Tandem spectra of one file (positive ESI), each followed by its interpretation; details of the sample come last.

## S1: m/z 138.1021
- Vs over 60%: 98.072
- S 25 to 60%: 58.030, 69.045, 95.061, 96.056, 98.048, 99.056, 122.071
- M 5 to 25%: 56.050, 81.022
Likely formula C7H11N3 ([M+H]+, ion C7H12N3+). (p = 0.86). Retention time: 728 s.

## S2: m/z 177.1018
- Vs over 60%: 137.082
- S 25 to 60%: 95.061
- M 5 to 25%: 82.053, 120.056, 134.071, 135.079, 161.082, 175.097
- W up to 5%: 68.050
Tentative composition C10H13N2O+. Retention time: 729 s.

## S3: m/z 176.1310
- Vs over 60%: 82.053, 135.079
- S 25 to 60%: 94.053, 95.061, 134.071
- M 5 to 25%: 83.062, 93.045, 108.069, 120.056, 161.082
Losses from the precursor: C5H8 to 108.069. Retention time: 729 s.

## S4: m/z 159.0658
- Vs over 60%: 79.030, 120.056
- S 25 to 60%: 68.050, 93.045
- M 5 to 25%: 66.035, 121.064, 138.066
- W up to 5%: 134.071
Tentative composition C8H7N4+. This ion alone may not settle the call. (p = 0.54). Retention time: 729 s.

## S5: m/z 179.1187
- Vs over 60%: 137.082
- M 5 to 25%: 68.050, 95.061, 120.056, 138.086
By mass alone: 95.061 C5H7N2+, 68.050 C4H6N+. Retention time: 728 s.

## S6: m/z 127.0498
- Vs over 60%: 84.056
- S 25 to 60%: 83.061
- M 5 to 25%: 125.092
Likely formula C5H6N2O2 ([M+H]+, ion C5H7N2O2+). Some main peaks are unassigned, so the spectrum may be mixed. Retention time: 730 s.

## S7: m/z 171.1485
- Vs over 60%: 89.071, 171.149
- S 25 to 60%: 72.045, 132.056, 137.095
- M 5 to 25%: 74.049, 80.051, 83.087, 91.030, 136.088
Likely formula C9H18N2O ([M+H]+, ion C9H19N2O+). (p = 0.84). Retention time: 730 s.

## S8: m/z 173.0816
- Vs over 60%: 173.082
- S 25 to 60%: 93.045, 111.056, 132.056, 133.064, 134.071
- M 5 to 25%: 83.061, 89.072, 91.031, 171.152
Tentative composition C9H9N4+. This ion alone may not settle the call. (p = 0.87). Retention time: 728 s.

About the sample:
Species named by the depositors: Law enforcement seizures, Powder
Study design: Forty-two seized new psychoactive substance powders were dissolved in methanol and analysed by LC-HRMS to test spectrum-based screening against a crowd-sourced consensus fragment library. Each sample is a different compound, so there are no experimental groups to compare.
Extract: methanol
Material: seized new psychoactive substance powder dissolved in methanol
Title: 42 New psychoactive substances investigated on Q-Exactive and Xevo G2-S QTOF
